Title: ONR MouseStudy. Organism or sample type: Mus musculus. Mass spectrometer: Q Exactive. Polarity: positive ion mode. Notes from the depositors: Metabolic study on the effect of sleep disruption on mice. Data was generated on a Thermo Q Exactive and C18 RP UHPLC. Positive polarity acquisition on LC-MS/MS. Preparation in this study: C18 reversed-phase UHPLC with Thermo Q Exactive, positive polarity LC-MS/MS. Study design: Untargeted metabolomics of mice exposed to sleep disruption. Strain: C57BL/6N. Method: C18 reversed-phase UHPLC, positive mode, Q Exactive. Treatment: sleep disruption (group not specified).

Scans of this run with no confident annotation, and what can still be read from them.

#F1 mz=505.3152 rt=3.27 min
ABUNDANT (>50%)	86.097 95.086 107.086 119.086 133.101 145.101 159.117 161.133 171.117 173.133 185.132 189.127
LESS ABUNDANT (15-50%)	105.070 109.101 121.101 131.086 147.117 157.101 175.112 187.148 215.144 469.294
Precursor loses 2 H2O to 469.294. By mass alone: 173.133 C13H17+, 171.117 C13H15+, 161.133 C12H17+, 159.117 C12H15+, 157.101 C12H13+, 147.117 C11H15+, 145.101 C11H13+, 133.101 C10H13+, 131.086 C10H11+, 119.086 C9H11+, 109.101 C8H13+, 107.086 C8H11+, 105.070 C8H9+, 95.086 C7H11+, 86.097 C5H12N+. Often a marker: 86.097 (leucine or isoleucine immonium); isomers are possible. No formula scored well. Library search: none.

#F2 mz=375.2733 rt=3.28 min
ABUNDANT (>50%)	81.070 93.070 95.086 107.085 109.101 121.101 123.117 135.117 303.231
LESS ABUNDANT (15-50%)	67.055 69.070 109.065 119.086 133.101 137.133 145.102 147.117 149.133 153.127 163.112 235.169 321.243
Precursor loses 3 H2O to 321.243. By mass alone: 149.133 C11H17+, 147.117 C11H15+, 145.102 C11H13+, 137.133 C10H17+, 135.117 C10H15+, 133.101 C10H13+, 123.117 C9H15+, 119.086 C9H11+, 109.101 C8H13+, 107.085 C8H11+, 95.086 C7H11+, 93.070 C7H9+, 81.070 C6H9+, 69.070 C5H9+, 67.055 C5H7+. No formula scored well. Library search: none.

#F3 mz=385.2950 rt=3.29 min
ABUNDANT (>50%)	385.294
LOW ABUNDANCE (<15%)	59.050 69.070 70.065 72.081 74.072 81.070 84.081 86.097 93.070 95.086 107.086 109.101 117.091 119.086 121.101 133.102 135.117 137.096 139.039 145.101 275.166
By mass alone: 145.101 C11H13+, 139.039 C7H7O3+, 135.117 C10H15+, 133.102 C10H13+, 119.086 C9H11+, 117.091 C6H13O2+, 109.101 C8H13+, 107.086 C8H11+, 95.086 C7H11+, 93.070 C7H9+, 86.097 C5H12N+, 84.081 C5H10N+, 81.070 C6H9+, 74.072 C2H8N3+, 72.081 C4H10N+, 70.065 C4H8N+, 69.070 C5H9+, 59.050 C3H7O+. Often a marker: 86.097 (leucine or isoleucine immonium), 84.081 (lysine or pipecolate immonium), 70.065 (proline immonium); isomers are possible. No formula scored well. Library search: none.

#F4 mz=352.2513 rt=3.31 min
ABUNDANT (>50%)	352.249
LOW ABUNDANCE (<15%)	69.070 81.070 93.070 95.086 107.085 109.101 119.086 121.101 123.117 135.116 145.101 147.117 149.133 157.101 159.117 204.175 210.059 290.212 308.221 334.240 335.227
Best ion formula, uncertain: C20H34NO4+. Estimated probability 0.80.
Fragment ions: 69.070 C5H9+ | 81.070 C6H9+ | 93.070 C7H9+ | 95.086 C7H11+ | 107.085 C8H11+ | 109.101 C8H13+ | 119.086 C9H11+ | 123.117 C9H15+ | 135.116 C10H15+ | 145.101 C11H13+ | 147.117 C11H15+ | 149.133 C11H17+ | 157.101 C12H13+ | 159.117 C12H15+ | 204.175 C14H22N+ | 290.212 C18H28NO2+ | 308.221 C18H30NO3+ | 334.240 C20H32NO3+ | 352.249 precursor

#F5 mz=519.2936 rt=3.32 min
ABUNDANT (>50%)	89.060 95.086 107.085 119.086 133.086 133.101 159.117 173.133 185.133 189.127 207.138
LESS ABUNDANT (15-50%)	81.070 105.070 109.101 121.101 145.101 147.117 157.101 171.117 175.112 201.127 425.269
By mass alone: 173.133 C13H17+, 171.117 C13H15+, 159.117 C12H15+, 157.101 C12H13+, 147.117 C11H15+, 145.101 C11H13+, 133.101 C10H13+, 119.086 C9H11+, 109.101 C8H13+, 107.085 C8H11+, 105.070 C8H9+, 95.086 C7H11+, 89.060 C4H9O2+, 81.070 C6H9+. Often a marker: 89.060 (polyethylene glycol unit); isomers are possible. No formula scored well. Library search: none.

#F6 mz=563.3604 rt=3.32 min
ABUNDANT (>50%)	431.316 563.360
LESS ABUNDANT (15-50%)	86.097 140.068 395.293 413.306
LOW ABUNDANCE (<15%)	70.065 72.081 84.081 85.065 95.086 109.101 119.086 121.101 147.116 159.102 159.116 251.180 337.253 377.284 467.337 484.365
Precursor loses C5H8O4 to 431.316. By mass alone: 159.116 C12H15+, 147.116 C11H15+, 119.086 C9H11+, 109.101 C8H13+, 95.086 C7H11+, 86.097 C5H12N+, 84.081 C5H10N+, 72.081 C4H10N+, 70.065 C4H8N+. Often a marker: 86.097 (leucine or isoleucine immonium), 70.065 (proline immonium); isomers are possible. No formula scored well. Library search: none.

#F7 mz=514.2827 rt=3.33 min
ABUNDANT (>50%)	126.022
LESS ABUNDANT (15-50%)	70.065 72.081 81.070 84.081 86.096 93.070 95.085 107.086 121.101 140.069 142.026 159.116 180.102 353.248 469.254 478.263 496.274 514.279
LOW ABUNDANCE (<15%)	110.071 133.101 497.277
Likely formula C26H43NO7S ([M+H]+, ion C26H44NO7S+). Likely class: Steroids and steroid derivatives. Estimated probability 0.87.
Fragment ions: 70.065 C4H8N+ | 72.081 C4H10N+ | 81.070 C6H9+ | 84.081 C5H10N+ | 86.096 C5H12N+ | 93.070 C7H9+ | 95.085 C7H11+ | 107.086 C8H11+ | 126.022 C2H8NO3S+ | 133.101 C10H13+ | 142.026 C6H6O4+• | 159.116 C12H15+ | 180.102 C10H14NO2+ | 353.248 C24H33O2+ | 478.263 C26H40NO5S+ | 496.274 C26H42NO6S+ | 514.279 precursor
Candidates for C26H43NO7S [M+H]+, with the chance of each: CC(CCC(=O)NCCS(=O)(=O)O)C1CCC2C3C(=O)C(O)C4CC(O)CCC4(C)C3CCC12C (in silico): 0.06 | 7-oxo-taurodeoxycholate, CC(CCC(=O)NCCS(=O)(=O)O)C1CCC2C3C(=O)CC4CC(O)CCC4(C)C3CC(O)C12C: 0.06 | not listed: 0.88

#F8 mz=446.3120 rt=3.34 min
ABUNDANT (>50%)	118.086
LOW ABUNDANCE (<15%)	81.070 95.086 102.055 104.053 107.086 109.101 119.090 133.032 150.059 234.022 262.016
Likely formula C23H43NO7 ([M+H]+, ion C23H44NO7+). A better scan would help confirm this. Estimated probability 0.79.
Fragment ions: 81.070 C6H9+ | 95.086 C7H11+ | 109.101 C8H13+ | 118.086 C5H12NO2+
